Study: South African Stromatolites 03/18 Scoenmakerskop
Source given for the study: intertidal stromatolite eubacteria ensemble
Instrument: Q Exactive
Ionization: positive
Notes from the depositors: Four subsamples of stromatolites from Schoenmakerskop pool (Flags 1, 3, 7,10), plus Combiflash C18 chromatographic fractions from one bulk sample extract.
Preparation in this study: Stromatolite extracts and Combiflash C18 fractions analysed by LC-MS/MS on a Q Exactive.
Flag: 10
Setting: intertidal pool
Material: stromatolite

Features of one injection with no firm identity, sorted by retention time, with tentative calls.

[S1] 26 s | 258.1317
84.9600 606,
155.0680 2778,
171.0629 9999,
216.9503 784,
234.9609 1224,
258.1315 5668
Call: Ion formula probably C10H21NNaO5+. (p = 0.63).
Peak formulas, by exact mass: 155.0680 C6H12NaO3+; 171.0629 C6H12NaO4+; 258.1315 C10H21NNaO5+ precursor

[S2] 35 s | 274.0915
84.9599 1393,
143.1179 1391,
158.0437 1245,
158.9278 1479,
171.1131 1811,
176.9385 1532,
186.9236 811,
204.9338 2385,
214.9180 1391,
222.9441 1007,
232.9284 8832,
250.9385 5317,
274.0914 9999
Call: Likely inorganic or metal-containing ion. (p = 0.80)

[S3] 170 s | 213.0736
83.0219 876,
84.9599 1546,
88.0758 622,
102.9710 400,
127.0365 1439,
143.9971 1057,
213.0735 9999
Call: Ion formula C8H14NaO5+; adduct and structure open. Another ion of the same compound would help confirm this.

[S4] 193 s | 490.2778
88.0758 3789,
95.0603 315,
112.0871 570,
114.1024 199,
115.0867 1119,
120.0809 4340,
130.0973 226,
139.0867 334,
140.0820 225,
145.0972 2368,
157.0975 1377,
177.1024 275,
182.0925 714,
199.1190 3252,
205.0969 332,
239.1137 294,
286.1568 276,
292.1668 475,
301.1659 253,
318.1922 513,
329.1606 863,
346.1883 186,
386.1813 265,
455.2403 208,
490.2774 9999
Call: Low-mass fragments fit 157.0975 C7H13N2O2+, 145.0972 C6H13N2O2+, 140.0820 C6H10N3O+, 139.0867 C7H11N2O+, 130.0973 C5H12N3O+, 120.0809 C8H10N+, 115.0867 C5H11N2O+, 112.0871 C5H10N3+, 95.0603 C5H7N2+, 88.0758 C4H10NO+. Possible markers: 120.0809 (phenylalanine immonium). Candidate ion formulas, none certain: C23H36N7O5+ 0.11. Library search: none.

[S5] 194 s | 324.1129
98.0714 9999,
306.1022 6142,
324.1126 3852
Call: Precursor loses H2O to 306.1022. Low-mass fragments fit 98.0714 C4H8N3+. Candidate ion formulas, none certain: C21H14N3O+ 0.59. The first would be C21H13N3O as [M+H]+. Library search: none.

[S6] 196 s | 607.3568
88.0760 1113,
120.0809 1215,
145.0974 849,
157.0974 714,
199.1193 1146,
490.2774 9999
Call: Low-mass fragments fit 157.0974 C7H13N2O2+, 145.0974 C6H13N2O2+, 120.0809 C8H10N+, 88.0760 C4H10NO+. No formula scored well. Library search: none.

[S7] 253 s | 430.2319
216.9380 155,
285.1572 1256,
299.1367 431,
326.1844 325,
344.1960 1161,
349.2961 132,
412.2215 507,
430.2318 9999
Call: Ion formula probably C21H33N3NaO5+. (p = 0.82).
Peak formulas, by exact mass: 285.1572 C15H22N2NaO2+; 299.1367 C15H20N2NaO3+; 326.1844 C17H25N3NaO2+; 412.2215 C21H31N3NaO4+; 430.2318 C21H33N3NaO5+ precursor

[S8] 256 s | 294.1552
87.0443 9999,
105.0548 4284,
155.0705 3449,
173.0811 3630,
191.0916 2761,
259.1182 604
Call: [M+NH4]+ of C12H20O7; a weak lead is 3R-[3R-(3R-Hydroxybutyryloxy)-butyryloxy)buteric acid, CC(O)CC(=O)OC(C)CC(=O)OC(C)CC(=O)O or something close to it. (p = 0.53).
Peak formulas, by exact mass: 87.0443 C4H7O2+; 105.0548 C4H9O3+; 155.0705 C8H11O3+; 173.0811 C8H13O4+; 191.0916 C8H15O5+; 259.1182 C12H19O6+
Candidates for C12H20O7 [M+NH4]+, with the chance of each: 44% 3R-[3R-(3R-Hydroxybutyryloxy)-butyryloxy)buteric acid, CC(O)CC(=O)OC(C)CC(=O)OC(C)CC(=O)O; 56% something else

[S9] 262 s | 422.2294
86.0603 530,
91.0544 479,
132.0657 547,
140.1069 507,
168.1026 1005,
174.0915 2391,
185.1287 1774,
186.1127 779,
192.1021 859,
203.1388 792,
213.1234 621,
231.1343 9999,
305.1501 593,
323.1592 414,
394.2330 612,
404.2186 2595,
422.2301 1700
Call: Likely formula C21H31N3O6 ([M+H]+, ion C21H32N3O6+). (p = 0.87).
Peak formulas, by exact mass: 86.0603 C4H8NO+; 91.0544 C7H7+; 132.0657 C5H10NO3+; 140.1069 C8H14NO+; 168.1026 C9H14NO2+; 174.0915 C11H12NO+; 185.1287 C9H17N2O2+; 186.1127 C9H16NO3+; 192.1021 C11H14NO2+; 203.1388 C9H19N2O3+; 213.1234 C10H17N2O3+; 231.1343 C10H19N2O4+; 305.1501 C16H21N2O4+; 323.1592 C16H23N2O5+; 394.2330 C20H32N3O5+; 404.2186 C21H30N3O5+; 422.2301 C21H32N3O6+ precursor

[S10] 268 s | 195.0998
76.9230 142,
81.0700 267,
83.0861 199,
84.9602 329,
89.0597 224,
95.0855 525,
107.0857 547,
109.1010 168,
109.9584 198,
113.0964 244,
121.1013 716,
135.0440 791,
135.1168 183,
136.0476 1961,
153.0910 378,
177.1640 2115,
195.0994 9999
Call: Low-mass fragments fit 135.1168 C10H15+, 121.1013 C9H13+, 113.0964 C7H13O+, 109.1010 C8H13+, 107.0857 C8H11+, 95.0855 C7H11+, 89.0597 C4H9O2+, 83.0861 C6H11+, 81.0700 C6H9+. No formula scored well. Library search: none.

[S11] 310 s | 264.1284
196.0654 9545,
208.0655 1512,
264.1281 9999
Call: Likely formula C12H17N5S ([M+H]+, ion C12H18N5S+). (p = 0.80).
Peak formulas, by exact mass: 196.0654 C7H10N5S+; 208.0655 C8H10N5S+; 264.1281 C12H18N5S+ precursor

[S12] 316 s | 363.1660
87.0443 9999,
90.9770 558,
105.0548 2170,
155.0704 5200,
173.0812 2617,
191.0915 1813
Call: [M+H]+ of C16H26O9; a weak lead is CC(O)CC(=O)OC(C)CC(=O)OC(C)CC(=O)OC(C)CC(=O)O or something close to it. (p = 0.53).
Peak formulas, by exact mass: 87.0443 C4H7O2+; 105.0548 C4H9O3+; 155.0704 C8H11O3+; 173.0812 C8H13O4+; 191.0915 C8H15O5+
Candidates for C16H26O9 [M+H]+, with the chance of each: 38% CC(O)CC(=O)OC(C)CC(=O)OC(C)CC(=O)OC(C)CC(=O)O; 62% something else

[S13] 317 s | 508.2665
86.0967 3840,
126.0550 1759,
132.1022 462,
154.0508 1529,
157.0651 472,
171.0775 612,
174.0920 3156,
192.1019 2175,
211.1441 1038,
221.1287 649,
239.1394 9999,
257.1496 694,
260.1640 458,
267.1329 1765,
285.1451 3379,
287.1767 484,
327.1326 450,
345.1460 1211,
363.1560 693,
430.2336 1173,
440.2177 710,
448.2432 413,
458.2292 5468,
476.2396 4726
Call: Ion formula probably C25H38N3O8+. (p = 0.51).
Peak formulas, by exact mass: 86.0967 C5H12N+; 126.0550 C6H8NO2+; 132.1022 C6H14NO2+; 154.0508 C7H8NO3+; 157.0651 C11H9O+; 171.0775 C7H11N2O3+; 174.0920 C11H12NO+; 192.1019 C11H14NO2+; 211.1441 C11H19N2O2+; 221.1287 C12H17N2O2+; 239.1394 C12H19N2O3+; 257.1496 C12H21N2O4+; 260.1640 C16H22NO2+; 285.1451 C13H21N2O5+; 287.1767 C17H23N2O2+; 345.1460 C18H21N2O5+; 363.1560 C18H23N2O6+; 430.2336 C23H32N3O5+; 440.2177 C24H30N3O5+; 448.2432 C23H34N3O6+; 458.2292 C24H32N3O6+; 476.2396 C24H34N3O7+

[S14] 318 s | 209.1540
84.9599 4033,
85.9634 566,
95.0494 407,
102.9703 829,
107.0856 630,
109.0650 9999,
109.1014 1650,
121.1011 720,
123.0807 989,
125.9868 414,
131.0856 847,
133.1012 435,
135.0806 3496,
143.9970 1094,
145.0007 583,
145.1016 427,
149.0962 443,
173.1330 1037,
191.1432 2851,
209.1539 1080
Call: Likely formula C13H20O2 ([M+H]+, ion C13H21O2+). (p = 0.82).
Peak formulas, by exact mass: 95.0494 C6H7O+; 107.0856 C8H11+; 109.0650 C7H9O+; 109.1014 C8H13+; 121.1011 C9H13+; 123.0807 C8H11O+; 131.0856 C10H11+; 133.1012 C10H13+; 135.0806 C9H11O+; 145.1016 C11H13+; 149.0962 C10H13O+; 173.1330 C13H17+; 191.1432 C13H19O+; 209.1539 C13H21O2+ precursor

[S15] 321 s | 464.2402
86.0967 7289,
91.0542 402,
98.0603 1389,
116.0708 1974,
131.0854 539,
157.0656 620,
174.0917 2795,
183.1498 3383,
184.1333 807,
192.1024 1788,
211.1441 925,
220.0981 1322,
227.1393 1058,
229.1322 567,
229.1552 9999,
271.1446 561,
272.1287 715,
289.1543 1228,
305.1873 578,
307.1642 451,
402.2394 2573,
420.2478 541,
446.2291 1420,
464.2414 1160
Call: Likely formula C23H33N3O7 ([M+H]+, ion C23H34N3O7+). (p = 0.89).
Peak formulas, by exact mass: 86.0967 C5H12N+; 91.0542 C7H7+; 98.0603 C5H8NO+; 116.0708 C5H10NO2+; 131.0854 C10H11+; 157.0656 C11H9O+; 174.0917 C11H12NO+; 183.1498 C10H19N2O+; 184.1333 C10H18NO2+; 192.1024 C11H14NO2+; 211.1441 C11H19N2O2+; 227.1393 C11H19N2O3+; 229.1552 C11H21N2O3+; 271.1446 C16H19N2O2+; 272.1287 C16H18NO3+; 289.1543 C16H21N2O3+; 305.1873 C17H25N2O3+; 307.1642 C16H23N2O4+; 402.2394 C22H32N3O4+; 420.2478 C22H34N3O5+; 446.2291 C23H32N3O6+; 464.2414 C23H34N3O7+ precursor

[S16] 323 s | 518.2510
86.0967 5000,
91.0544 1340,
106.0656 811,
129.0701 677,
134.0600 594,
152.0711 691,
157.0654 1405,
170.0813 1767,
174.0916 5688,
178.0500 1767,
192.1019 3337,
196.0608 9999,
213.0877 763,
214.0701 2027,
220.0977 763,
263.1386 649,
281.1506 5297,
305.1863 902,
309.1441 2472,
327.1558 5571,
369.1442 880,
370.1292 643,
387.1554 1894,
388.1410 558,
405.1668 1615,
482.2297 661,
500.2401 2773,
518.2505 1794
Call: Ion formula probably C26H36N3O8+. (p = 0.69).
Peak formulas, by exact mass: 86.0967 C5H12N+; 91.0544 C7H7+; 106.0656 C7H8N+; 129.0701 C10H9+; 134.0600 C8H8NO+; 152.0711 C8H10NO2+; 157.0654 C11H9O+; 170.0813 C8H12NO3+; 174.0916 C11H12NO+; 178.0500 C9H8NO3+; 192.1019 C11H14NO2+; 196.0608 C9H10NO4+; 213.0877 C9H13N2O4+; 220.0977 C12H14NO3+; 263.1386 C14H19N2O3+; 281.1506 C14H21N2O4+; 305.1863 C17H25N2O3+; 309.1441 C15H21N2O5+; 327.1558 C15H23N2O6+; 369.1442 C20H21N2O5+; 370.1292 C20H20NO6+; 387.1554 C20H23N2O6+; 388.1410 C20H22NO7+; 405.1668 C20H25N2O7+; 482.2297 C26H32N3O6+; 500.2401 C26H34N3O7+; 518.2505 C26H36N3O8+ precursor

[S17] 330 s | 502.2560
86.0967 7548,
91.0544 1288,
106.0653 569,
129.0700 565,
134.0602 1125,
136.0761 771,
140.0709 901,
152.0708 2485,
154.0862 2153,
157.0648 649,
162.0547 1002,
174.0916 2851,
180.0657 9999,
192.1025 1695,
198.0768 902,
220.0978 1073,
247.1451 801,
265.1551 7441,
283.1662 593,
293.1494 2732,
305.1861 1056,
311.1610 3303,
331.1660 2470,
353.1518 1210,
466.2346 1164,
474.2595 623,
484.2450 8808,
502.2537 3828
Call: Ion formula probably C26H36N3O7+. (p = 0.81).
Peak formulas, by exact mass: 86.0967 C5H12N+; 91.0544 C7H7+; 106.0653 C7H8N+; 129.0700 C10H9+; 134.0602 C8H8NO+; 136.0761 C8H10NO+; 140.0709 C7H10NO2+; 152.0708 C8H10NO2+; 154.0862 C8H12NO2+; 157.0648 C11H9O+; 162.0547 C9H8NO2+; 174.0916 C11H12NO+; 180.0657 C9H10NO3+; 192.1025 C11H14NO2+; 198.0768 C9H12NO4+; 220.0978 C12H14NO3+; 247.1451 C14H19N2O2+; 265.1551 C14H21N2O3+; 283.1662 C14H23N2O4+; 293.1494 C15H21N2O4+; 305.1861 C17H25N2O3+; 311.1610 C15H23N2O5+; 331.1660 C18H23N2O4+; 353.1518 C23H19N3O+•; 466.2346 C26H32N3O5+; 474.2595 C25H36N3O6+; 484.2450 C26H34N3O6+; 502.2537 C26H36N3O7+ precursor

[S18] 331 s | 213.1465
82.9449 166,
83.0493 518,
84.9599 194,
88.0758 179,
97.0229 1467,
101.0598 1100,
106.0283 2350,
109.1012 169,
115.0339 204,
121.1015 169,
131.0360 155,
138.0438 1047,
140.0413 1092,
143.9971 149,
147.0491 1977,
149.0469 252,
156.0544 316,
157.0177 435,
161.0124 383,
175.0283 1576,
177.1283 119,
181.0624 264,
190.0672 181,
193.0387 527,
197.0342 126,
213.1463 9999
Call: Low-mass fragments fit 109.1012 C8H13+. No formula scored well. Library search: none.

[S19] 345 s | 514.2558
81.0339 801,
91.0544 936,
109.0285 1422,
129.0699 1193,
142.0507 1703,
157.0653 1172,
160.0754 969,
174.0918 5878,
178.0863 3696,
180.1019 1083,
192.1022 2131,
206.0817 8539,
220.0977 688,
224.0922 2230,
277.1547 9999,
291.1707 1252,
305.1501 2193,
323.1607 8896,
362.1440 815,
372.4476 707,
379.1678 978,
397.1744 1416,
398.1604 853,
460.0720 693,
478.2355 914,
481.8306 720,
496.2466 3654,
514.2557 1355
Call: Likely formula C27H35N3O7 ([M+H]+, ion C27H36N3O7+). (p = 0.84).
Peak formulas, by exact mass: 81.0339 C5H5O+; 91.0544 C7H7+; 109.0285 C6H5O2+; 129.0699 C10H9+; 142.0507 C6H8NO3+; 157.0653 C11H9O+; 160.0754 C10H10NO+; 174.0918 C11H12NO+; 178.0863 C10H12NO2+; 180.1019 C10H14NO2+; 192.1022 C11H14NO2+; 206.0817 C11H12NO3+; 220.0977 C12H14NO3+; 224.0922 C11H14NO4+; 277.1547 C15H21N2O3+; 291.1707 C16H23N2O3+; 305.1501 C16H21N2O4+; 323.1607 C16H23N2O5+; 397.1744 C22H25N2O5+; 398.1604 C22H24NO6+; 478.2355 C27H32N3O5+; 496.2466 C27H34N3O6+; 514.2557 C27H36N3O7+ precursor
